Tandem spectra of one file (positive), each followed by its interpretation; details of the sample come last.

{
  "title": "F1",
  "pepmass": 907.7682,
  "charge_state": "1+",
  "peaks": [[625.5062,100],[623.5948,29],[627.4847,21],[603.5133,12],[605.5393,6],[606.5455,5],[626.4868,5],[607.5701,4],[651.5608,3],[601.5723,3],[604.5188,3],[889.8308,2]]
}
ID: The ion is C57H104NaO6+. This scan alone may not settle the call. Retention 1692 s.

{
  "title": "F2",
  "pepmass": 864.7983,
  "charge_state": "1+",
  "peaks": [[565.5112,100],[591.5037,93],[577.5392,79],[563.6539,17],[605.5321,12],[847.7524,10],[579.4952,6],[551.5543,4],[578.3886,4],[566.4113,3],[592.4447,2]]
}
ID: The ion is C54H106NO6+. Retention 1693 s.

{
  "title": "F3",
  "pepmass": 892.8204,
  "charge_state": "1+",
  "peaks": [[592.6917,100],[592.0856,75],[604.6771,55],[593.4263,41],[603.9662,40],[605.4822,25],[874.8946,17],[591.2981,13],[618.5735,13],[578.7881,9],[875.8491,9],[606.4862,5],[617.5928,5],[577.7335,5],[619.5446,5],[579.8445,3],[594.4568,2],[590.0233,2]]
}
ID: Tentative composition C56H108NO6+. The selected precursor is its M+2 isotope peak. Retention 1694 s.

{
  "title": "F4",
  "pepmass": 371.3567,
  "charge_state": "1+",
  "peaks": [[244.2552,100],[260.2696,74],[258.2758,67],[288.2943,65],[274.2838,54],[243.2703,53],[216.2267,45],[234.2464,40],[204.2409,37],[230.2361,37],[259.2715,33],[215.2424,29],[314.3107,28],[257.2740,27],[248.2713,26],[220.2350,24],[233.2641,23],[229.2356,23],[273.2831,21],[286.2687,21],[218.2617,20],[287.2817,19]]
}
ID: Tentative composition C27H45+. The selected precursor is its M+2 isotope peak. Retention 1696 s.

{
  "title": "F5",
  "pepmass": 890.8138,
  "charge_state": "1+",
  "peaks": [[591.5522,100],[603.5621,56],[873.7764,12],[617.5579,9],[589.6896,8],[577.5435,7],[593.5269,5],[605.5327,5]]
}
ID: Tentative composition C56H108NO6+. This scan alone may not settle the call. Retention 1698 s.

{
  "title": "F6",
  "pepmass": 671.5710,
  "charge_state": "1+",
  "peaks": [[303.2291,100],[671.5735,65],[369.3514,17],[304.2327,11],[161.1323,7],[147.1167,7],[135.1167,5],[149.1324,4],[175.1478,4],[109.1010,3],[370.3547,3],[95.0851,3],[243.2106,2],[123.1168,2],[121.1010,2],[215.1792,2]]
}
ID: Tentatively the lipid CE 18:2 (C45H76O2, [M+Na]+). Estimated probability 0.57. Retention 1698 s.
Peak assignments: 135.1167: C10H15+ | 147.1167: C11H15+ | 161.1323: C12H17+ | 303.2291: C18H32NaO2+ | 369.3514: C27H45+ | 671.5735: C45H76NaO2+ precursor

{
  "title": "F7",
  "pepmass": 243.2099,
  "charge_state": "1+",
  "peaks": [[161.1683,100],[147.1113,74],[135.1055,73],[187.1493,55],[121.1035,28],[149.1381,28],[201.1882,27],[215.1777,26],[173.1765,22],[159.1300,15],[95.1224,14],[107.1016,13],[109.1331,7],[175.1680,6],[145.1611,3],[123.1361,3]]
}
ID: The ion is C18H27+. This scan alone may not settle the call. Some main peaks are unassigned, so the spectrum may be mixed. Retention 1700 s.

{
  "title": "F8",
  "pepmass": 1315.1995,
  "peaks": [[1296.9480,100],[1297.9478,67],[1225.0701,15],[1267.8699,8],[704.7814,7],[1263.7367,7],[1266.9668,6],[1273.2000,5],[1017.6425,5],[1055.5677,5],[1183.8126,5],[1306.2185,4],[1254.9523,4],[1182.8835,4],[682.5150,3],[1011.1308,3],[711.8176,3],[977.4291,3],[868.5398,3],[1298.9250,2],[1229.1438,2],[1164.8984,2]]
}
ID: The ion is C90H156NO4+. Another ion of the same compound would help confirm this. Some main peaks are unassigned, so the spectrum may be mixed. Retention 1701 s.

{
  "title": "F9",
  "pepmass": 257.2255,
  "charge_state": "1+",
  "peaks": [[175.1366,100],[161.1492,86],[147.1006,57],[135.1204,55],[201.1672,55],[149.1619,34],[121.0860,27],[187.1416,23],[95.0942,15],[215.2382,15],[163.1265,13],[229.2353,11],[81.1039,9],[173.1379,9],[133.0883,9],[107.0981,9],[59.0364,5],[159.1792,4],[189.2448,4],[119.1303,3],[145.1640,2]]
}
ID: The ion is C19H29+. This scan alone may not settle the call. Some main peaks are unassigned, so the spectrum may be mixed. Retention 1703 s.

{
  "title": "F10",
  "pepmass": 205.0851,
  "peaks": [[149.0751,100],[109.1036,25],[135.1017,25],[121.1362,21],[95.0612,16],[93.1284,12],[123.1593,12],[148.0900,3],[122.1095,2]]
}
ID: The ion is C12H13O3+. This scan alone may not settle the call. Some main peaks are unassigned, so the spectrum may be mixed. Retention 1704 s.

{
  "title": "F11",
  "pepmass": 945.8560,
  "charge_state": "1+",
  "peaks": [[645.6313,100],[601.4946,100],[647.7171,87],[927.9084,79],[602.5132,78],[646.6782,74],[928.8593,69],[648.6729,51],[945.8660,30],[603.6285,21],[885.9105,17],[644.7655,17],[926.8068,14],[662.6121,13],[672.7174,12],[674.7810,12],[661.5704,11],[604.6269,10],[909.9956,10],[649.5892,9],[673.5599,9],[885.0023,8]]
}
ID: Tentative composition C59H113N2O6+. Another ion of the same compound would help confirm this. Retention 1710 s.

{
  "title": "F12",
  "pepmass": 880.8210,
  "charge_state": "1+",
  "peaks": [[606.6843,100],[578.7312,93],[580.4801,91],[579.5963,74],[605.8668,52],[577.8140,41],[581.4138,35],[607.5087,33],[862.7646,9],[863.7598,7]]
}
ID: Tentative composition C55H108NO6+. The selected precursor is its M+2 isotope peak. Retention 1711 s.

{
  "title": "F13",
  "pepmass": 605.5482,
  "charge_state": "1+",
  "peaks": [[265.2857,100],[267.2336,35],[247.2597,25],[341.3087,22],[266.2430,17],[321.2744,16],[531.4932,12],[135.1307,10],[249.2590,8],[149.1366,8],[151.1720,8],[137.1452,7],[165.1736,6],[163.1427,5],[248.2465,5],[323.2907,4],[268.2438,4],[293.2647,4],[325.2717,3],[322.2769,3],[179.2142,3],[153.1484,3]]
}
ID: Tentative composition C39H73O4+. Some main peaks are unassigned, so the spectrum may be mixed. Retention 1711 s.

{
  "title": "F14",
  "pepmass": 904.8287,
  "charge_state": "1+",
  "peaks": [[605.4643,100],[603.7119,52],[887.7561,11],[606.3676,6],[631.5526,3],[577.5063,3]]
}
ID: The ion is C57H110NO6+. This scan alone may not settle the call. Some main peaks are unassigned, so the spectrum may be mixed. Retention 1713 s.

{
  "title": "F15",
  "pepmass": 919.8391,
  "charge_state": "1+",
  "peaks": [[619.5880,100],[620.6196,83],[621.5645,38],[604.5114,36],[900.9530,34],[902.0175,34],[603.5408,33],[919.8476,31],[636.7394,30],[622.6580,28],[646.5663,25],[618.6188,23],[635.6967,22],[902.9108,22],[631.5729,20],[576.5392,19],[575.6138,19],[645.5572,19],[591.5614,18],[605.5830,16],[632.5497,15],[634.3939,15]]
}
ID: Tentative composition C57H111N2O6+. This scan alone may not settle the call. Retention 1713 s.

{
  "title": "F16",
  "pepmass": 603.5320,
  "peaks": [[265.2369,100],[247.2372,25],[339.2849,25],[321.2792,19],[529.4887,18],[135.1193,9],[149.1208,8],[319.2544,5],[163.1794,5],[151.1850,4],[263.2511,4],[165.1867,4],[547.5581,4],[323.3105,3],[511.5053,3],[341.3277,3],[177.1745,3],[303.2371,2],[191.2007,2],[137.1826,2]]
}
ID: Tentative composition C39H71O4+. Some main peaks are unassigned, so the spectrum may be mixed. Retention 1714 s.

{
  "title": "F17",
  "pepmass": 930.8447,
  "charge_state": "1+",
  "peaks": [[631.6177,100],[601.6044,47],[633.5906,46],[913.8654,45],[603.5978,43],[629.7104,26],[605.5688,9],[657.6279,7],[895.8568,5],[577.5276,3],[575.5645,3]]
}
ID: The ion is C59H112NO6+. Retention 1715 s.

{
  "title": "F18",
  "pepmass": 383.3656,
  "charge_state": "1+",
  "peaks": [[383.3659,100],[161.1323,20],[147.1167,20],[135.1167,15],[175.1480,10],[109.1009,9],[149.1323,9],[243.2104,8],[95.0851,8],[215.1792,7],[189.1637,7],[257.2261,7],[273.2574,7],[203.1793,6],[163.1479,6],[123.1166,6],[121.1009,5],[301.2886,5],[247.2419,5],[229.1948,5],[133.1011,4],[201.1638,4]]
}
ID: The ion is C28H47+. Class: Steroids and steroid derivatives. Estimated probability 1.00. Retention 1716 s.
Peak assignments: 95.0851: C7H11+ | 109.1009: C8H13+ | 121.1009: C9H13+ | 123.1166: C9H15+ | 133.1011: C10H13+ | 135.1167: C10H15+ | 147.1167: C11H15+ | 149.1323: C11H17+ | 161.1323: C12H17+ | 163.1479: C12H19+ | 175.1480: C13H19+ | 189.1637: C14H21+ (loss of C14H26) | 201.1638: C15H21+ (loss of C13H26) | 203.1793: C15H23+ (loss of C13H24) | 215.1792: C16H23+ (loss of C12H24) | 229.1948: C17H25+ (loss of C11H22) | 243.2104: C18H27+ (loss of C10H20) | 247.2419: C18H31+ (loss of C10H16) | 257.2261: C19H29+ (loss of C9H18) | 273.2574: C20H33+ (loss of C8H14) | 301.2886: C22H37+ (loss of C6H10) | 383.3659: C28H47+ precursor
Candidates, with the chance of each: Campesterol, CC(C)C(C)CCC(C)C1CCC2C3CC=C4CC(O)CCC4(C)C3CCC12C as [M+H-H2O]+, p=0.30 | 6alpha-hydroxycampestanol, CC(C)C(C)CCC(C)C1CCC2C3CC(O)C4CC(O)CCC4(C)C3CCC12C as [M+H-2H2O]+, p=0.04 | other, p=0.66

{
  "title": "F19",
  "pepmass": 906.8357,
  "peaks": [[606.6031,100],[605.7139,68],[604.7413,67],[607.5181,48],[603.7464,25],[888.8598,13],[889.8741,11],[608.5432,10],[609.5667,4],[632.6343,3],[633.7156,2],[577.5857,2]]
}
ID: Tentative composition C57H110NO6+. The selected precursor is its M+2 isotope peak. Retention 1718 s.

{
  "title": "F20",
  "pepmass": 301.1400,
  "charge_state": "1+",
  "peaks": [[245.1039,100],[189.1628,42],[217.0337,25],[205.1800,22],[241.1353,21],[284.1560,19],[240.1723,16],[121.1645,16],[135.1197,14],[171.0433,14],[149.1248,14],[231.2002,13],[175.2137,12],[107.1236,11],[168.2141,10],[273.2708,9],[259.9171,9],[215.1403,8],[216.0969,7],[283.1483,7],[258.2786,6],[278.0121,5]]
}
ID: Tentative composition C16H22NaO4+. This scan alone may not settle the call. Retention 1722 s.

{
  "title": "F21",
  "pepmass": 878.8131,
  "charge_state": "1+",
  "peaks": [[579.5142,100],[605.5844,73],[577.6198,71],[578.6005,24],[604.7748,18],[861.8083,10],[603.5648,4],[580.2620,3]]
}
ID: Tentative composition C55H108NO6+. Retention 1728 s.

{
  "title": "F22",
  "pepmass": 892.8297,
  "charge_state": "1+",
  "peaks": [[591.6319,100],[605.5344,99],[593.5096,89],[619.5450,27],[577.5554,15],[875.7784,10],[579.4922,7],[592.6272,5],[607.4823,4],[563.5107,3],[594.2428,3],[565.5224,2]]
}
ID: Tentative composition C56H110NO6+. Retention 1730 s.

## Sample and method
Sample origin: Homo sapiens
Run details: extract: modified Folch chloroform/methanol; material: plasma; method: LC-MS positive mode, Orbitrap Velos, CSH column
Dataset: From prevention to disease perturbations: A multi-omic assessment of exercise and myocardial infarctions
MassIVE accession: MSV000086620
